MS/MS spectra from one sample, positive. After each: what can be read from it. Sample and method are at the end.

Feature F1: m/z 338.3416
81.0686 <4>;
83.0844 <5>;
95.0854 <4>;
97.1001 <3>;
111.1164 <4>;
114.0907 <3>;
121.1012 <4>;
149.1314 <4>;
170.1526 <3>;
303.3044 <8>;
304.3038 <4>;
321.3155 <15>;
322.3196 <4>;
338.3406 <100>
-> The ion is C22H44NO+. Class: Fatty Acyls. Eluted at 8.4 min.
Peaks:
- 338.3406 precursor
- 303.3044 C22H39+ (H2O + NH3 lost)
- 170.1526 C10H20NO+
- 149.1314 C11H17+
- 121.1012 C9H13+
- 114.0907 C6H12NO+
- 111.1164 C8H15+
- 97.1001 C7H13+
- 95.0854 C7H11+
- 83.0844 C6H11+
- 81.0686 C6H9+

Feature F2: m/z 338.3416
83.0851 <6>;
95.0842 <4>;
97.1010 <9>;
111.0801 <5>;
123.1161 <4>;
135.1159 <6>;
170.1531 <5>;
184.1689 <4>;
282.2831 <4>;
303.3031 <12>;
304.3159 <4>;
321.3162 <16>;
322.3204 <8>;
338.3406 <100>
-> A weak lead: FA 22:1 amide, C22H43NO, [M+H]+. Eluted at 8.4 min.
Peaks:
- 338.3406 precursor
- 303.3031 C22H39+ (H2O + NH3 lost)
- 184.1689 C11H22NO+
- 170.1531 C10H20NO+
- 135.1159 C10H15+
- 123.1161 C9H15+
- 111.0801 C7H11O+
- 97.1010 C7H13+
- 95.0842 C7H11+
- 83.0851 C6H11+

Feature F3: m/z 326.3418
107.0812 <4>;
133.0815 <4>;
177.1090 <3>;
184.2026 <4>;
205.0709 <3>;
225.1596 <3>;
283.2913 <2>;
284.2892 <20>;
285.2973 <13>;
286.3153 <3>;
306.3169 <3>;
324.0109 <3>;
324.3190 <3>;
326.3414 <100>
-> The ion is C21H44NO+. A better scan would help confirm this. Eluted at 8.5 min.

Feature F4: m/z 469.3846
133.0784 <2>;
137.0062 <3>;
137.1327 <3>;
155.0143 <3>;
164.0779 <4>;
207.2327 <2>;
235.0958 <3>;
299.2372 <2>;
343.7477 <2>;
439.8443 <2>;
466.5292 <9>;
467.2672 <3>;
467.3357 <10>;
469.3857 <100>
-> Best ion formula, uncertain: C26H54NaO5+. This ion alone may not settle the call. Eluted at 8.5 min.

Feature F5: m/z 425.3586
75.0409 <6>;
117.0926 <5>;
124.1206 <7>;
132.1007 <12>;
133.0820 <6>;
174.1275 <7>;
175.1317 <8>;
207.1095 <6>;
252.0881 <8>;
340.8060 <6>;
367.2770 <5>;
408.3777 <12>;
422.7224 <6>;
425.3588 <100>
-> Best ion formula, uncertain: C26H49O4+. A better scan would help confirm this. Eluted at 8.6 min.

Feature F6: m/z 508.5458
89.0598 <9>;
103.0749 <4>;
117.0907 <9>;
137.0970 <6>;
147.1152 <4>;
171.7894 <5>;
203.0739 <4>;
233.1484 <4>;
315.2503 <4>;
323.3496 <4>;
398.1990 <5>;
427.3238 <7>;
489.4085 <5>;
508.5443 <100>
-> Best ion formula, uncertain: C34H70NO+. A better scan would help confirm this. Eluted at 8.6 min.

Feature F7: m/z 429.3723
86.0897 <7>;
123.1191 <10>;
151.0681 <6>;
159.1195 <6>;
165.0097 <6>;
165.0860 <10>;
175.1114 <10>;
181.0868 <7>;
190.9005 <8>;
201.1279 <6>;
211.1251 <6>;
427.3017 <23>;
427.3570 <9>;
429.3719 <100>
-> Best ion formula, uncertain: C29H49O2+. Eluted at 8.6 min.

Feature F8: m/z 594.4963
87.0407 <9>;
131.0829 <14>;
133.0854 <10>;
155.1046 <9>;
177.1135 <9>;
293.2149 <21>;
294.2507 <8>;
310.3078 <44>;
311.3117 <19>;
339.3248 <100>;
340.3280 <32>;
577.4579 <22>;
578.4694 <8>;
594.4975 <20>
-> Best ion formula, uncertain: C32H68NO8+. A better scan would help confirm this. Eluted at 8.7 min.

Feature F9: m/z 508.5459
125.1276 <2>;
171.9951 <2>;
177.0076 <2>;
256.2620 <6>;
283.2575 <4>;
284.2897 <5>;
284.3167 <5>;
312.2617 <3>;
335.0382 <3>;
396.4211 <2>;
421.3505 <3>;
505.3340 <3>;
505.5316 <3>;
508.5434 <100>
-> Best ion formula, uncertain: C34H70NO+. A better scan would help confirm this. Eluted at 8.7 min.

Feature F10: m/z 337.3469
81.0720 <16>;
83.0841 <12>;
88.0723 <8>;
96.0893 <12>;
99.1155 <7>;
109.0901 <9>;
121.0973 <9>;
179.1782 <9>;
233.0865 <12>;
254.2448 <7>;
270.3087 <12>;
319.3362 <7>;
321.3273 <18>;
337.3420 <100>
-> Best ion formula, uncertain: C23H45O+. A better scan would help confirm this. Eluted at 8.7 min.

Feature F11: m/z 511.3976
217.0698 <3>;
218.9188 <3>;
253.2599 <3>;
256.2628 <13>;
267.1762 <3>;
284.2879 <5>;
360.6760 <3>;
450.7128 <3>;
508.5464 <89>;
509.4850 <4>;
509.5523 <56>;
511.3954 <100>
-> Best ion formula, uncertain: C28H56NaO6+. A better scan would help confirm this. Much of the strong signal is not assigned to this ion. Eluted at 8.7 min.

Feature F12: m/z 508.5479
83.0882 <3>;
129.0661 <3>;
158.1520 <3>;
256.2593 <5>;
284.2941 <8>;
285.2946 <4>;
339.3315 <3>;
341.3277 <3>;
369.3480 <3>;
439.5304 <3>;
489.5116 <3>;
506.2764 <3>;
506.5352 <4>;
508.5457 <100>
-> Best ion formula, uncertain: C34H70NO+. A better scan would help confirm this. Eluted at 8.7 min.

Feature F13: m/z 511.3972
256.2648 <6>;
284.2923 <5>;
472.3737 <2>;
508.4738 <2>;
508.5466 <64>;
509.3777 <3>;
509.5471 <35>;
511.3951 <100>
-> Best ion formula, uncertain: C28H56NaO6+. A better scan would help confirm this. Eluted at 8.7 min.

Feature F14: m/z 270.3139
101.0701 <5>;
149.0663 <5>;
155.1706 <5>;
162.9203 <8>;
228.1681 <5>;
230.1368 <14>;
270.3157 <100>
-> Best ion formula, uncertain: C18H40N+. A better scan would help confirm this. Eluted at 8.8 min.

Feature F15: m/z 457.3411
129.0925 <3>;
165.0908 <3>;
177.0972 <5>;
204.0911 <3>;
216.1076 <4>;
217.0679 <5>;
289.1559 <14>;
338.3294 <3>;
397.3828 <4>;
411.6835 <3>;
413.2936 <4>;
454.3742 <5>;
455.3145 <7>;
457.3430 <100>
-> Best ion formula, uncertain: C28H45N2O3+. A better scan would help confirm this. Eluted at 8.9 min.

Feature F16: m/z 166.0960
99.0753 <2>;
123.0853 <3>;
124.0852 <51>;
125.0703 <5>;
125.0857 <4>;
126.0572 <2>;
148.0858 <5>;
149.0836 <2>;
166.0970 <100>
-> C8H12N3O+; most likely C8H11N3O as [M+H]+. No structure assigned. Eluted at 8.9 min.
Ranked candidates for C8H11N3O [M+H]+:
- CC(=O)Nc1ccc(C)c(N)n1 (in silico), p=8%
- CC(=O)Nc1cc(C)cc(N)n1 (in silico), p=4%
- CC(=O)Nc1nc(N)ccc1C (in silico), p=3%
- other, p=85%
Peaks:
- 166.0970 precursor
- 148.0858 C8H10N3+ (H2O lost)
- 125.0703 C6H9N2O+ (C2H3N lost)
- 124.0852 C6H10N3+ (C2H2O lost)

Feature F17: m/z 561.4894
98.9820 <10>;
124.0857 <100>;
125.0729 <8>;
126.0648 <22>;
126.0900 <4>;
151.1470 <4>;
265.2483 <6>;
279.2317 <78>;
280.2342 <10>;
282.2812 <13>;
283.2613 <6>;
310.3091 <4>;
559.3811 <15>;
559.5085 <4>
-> Best ion formula, uncertain: C36H65O4+. A better scan would help confirm this. Much of the strong signal is not assigned to this ion. Eluted at 9.0 min.

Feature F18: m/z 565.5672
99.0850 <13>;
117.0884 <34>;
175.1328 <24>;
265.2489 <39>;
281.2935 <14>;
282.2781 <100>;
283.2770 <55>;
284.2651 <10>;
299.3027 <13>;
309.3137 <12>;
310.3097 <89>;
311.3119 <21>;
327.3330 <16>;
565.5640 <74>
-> Best ion formula, uncertain: C36H73N2O2+. A better scan would help confirm this. Eluted at 9.0 min.
Ranked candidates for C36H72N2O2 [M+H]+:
- N-[2-(hexadecanoylamino)ethyl]octadecanamide, CCCCCCCCCCCCCCCCCC(=O)NCCNC(=O)CCCCCCCCCCCCCCC, p=24%
- N-[4-(hexadecanoylamino)butyl]hexadecanamide, CCCCCCCCCCCCCCCC(=O)NCCCCNC(=O)CCCCCCCCCCCCCCC, p=7%
- 2-[1-(octadecanoylamino)ethyl]hexadecanamide, CCCCCCCCCCCCCCCCCC(=O)NC(C)C(CCCCCCCCCCCCCC)C(N)=O, p=3%
- other, p=66%
Peaks:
- 565.5640 precursor
- 327.3330 C20H43N2O+
- 310.3097 C20H40NO+
- 309.3137 C21H41O+
- 299.3027 C18H39N2O+
- 282.2781 C18H36NO+
- 281.2935 C18H37N2+

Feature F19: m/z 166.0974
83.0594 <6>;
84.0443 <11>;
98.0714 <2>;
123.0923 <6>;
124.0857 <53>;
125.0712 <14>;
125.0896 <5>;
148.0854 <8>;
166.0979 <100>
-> Losses from the precursor: H2O to 148.0854, C2H2O to 124.0857, HNCO to 123.0923. Formula candidates: C8H12N3O+ (82% of fragment height). The first would be C8H11N3O as [M+H]+. Assuming C8H12N3O+: main product ions: 148.0854 C8H10N3+, 125.0712 C6H9N2O+, 124.0857 C6H10N3+, 98.0714 C4H8N3+, 84.0443 C4H6NO+, 83.0594 C4H7N2+. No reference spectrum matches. Eluted at 9.0 min.

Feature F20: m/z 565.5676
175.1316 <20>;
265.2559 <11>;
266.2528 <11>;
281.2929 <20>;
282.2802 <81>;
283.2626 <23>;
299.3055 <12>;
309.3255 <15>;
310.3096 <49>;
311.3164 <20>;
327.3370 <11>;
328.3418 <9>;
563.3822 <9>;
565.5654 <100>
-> Best ion formula, uncertain: C36H73N2O2+. A better scan would help confirm this. Eluted at 9.0 min.
Ranked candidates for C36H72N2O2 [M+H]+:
- N-[2-(hexadecanoylamino)ethyl]octadecanamide, CCCCCCCCCCCCCCCCCC(=O)NCCNC(=O)CCCCCCCCCCCCCCC, p=24%
- N-[4-(hexadecanoylamino)butyl]hexadecanamide, CCCCCCCCCCCCCCCC(=O)NCCCCNC(=O)CCCCCCCCCCCCCCC, p=7%
- 2-[1-(octadecanoylamino)ethyl]hexadecanamide, CCCCCCCCCCCCCCCCCC(=O)NC(C)C(CCCCCCCCCCCCCC)C(N)=O, p=3%
- other, p=66%
Peaks:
- 565.5654 precursor
- 327.3370 C20H43N2O+
- 310.3096 C20H40NO+
- 309.3255 C20H41N2+
- 299.3055 C18H39N2O+
- 283.2626 C18H35O2+
- 281.2929 C18H37N2+

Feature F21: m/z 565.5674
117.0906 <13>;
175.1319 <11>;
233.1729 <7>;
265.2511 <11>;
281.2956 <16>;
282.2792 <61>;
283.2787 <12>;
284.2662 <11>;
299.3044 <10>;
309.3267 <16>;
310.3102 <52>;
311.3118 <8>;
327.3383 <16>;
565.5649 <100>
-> Best ion formula, uncertain: C36H73N2O2+. A better scan would help confirm this. Eluted at 9.1 min.
Ranked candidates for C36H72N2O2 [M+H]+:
- N-[2-(hexadecanoylamino)ethyl]octadecanamide, CCCCCCCCCCCCCCCCCC(=O)NCCNC(=O)CCCCCCCCCCCCCCC, p=24%
- N-[4-(hexadecanoylamino)butyl]hexadecanamide, CCCCCCCCCCCCCCCC(=O)NCCCCNC(=O)CCCCCCCCCCCCCCC, p=7%
- 2-[1-(octadecanoylamino)ethyl]hexadecanamide, CCCCCCCCCCCCCCCCCC(=O)NC(C)C(CCCCCCCCCCCCCC)C(N)=O, p=3%
- other, p=66%
Peaks:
- 565.5649 precursor
- 310.3102 C20H40NO+
- 299.3044 C18H39N2O+
- 282.2792 C18H36NO+
- 265.2511 C18H33O+
- 117.0906 C6H13O2+

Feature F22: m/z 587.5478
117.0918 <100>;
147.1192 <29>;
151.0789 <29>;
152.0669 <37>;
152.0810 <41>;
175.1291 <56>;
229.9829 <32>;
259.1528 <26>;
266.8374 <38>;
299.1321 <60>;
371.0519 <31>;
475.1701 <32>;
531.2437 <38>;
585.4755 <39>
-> Best ion formula, uncertain: C36H72N2NaO2+. This ion alone may not settle the call. Eluted at 9.1 min.

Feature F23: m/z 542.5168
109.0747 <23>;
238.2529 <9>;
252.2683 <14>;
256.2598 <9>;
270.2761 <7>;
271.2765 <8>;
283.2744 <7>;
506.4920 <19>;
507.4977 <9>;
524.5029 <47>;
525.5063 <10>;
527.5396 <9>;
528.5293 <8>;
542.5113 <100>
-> The ion is C33H68NO4+. A better scan would help confirm this. Eluted at 9.1 min.

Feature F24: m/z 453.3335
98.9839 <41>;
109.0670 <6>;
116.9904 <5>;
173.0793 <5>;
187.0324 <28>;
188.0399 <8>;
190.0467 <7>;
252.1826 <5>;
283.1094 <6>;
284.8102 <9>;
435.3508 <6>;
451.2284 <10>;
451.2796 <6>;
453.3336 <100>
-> Best ion formula, uncertain: C30H45O3+. A better scan would help confirm this. Eluted at 9.1 min.

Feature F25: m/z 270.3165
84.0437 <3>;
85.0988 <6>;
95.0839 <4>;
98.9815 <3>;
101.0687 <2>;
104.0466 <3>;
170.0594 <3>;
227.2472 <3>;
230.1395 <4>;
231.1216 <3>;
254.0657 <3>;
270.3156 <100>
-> Best ion formula, uncertain: C18H40N+. A better scan would help confirm this. Eluted at 9.1 min.

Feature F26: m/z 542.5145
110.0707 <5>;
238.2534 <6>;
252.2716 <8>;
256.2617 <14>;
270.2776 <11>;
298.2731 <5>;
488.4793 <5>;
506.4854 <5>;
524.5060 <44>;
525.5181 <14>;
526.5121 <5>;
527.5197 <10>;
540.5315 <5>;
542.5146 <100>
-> The ion is C33H68NO4+. A better scan would help confirm this. Eluted at 9.1 min.

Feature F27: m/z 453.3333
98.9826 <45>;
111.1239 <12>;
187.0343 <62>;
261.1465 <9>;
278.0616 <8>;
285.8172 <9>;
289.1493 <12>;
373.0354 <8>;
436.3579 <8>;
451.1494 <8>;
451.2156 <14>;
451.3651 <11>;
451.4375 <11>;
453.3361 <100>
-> Best ion formula, uncertain: C30H45O3+. A better scan would help confirm this. Much of the strong signal is not assigned to this ion. Eluted at 9.1 min.

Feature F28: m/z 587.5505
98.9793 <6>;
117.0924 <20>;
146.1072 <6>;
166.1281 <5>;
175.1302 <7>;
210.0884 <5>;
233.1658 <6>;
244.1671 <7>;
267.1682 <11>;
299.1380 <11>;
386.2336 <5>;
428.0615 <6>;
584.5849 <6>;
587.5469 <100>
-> Best ion formula, uncertain: C36H72N2NaO2+. This ion alone may not settle the call. Eluted at 9.1 min.

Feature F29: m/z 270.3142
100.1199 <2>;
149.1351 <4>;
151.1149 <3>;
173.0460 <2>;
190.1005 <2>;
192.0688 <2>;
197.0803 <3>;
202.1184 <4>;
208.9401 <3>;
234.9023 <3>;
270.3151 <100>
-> Best ion formula, uncertain: C18H40N+. A better scan would help confirm this. Eluted at 9.1 min.

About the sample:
Sample origin: Homo sapiens
MS platform: maXis impact HD
Study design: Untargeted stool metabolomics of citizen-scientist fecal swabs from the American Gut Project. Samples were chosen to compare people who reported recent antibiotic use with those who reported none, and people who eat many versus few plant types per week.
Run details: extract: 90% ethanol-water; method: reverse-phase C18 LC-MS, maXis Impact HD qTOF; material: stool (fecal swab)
Title: American Gut Phase 1 - Metabolomics
